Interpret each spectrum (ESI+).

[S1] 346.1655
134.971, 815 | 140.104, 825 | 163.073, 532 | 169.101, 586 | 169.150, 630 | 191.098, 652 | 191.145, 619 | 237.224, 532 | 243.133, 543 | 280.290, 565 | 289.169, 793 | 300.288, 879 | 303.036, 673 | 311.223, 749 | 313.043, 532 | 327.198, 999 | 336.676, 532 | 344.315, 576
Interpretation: Tentative composition C19H24NO5+. Some main peaks are unassigned, so the spectrum may be mixed. Observed at 6.0 min.

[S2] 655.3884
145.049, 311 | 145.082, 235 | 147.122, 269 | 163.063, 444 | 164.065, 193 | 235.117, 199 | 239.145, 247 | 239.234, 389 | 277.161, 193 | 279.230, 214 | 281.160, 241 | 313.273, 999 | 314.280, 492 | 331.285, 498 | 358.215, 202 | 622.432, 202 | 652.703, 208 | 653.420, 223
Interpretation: Tentative composition C31H59O14+. Observed at 6.0 min.

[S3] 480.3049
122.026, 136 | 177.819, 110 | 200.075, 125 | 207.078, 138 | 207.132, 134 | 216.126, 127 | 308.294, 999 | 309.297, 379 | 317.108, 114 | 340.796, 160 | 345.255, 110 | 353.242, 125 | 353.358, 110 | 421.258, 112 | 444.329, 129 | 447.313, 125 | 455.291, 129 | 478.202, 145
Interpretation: Tentative composition C23H47NO7P+. A better scan would help confirm this. Observed at 6.0 min.

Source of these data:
Organism listed for the study: Homo sapiens
Instrument: maXis
Preparation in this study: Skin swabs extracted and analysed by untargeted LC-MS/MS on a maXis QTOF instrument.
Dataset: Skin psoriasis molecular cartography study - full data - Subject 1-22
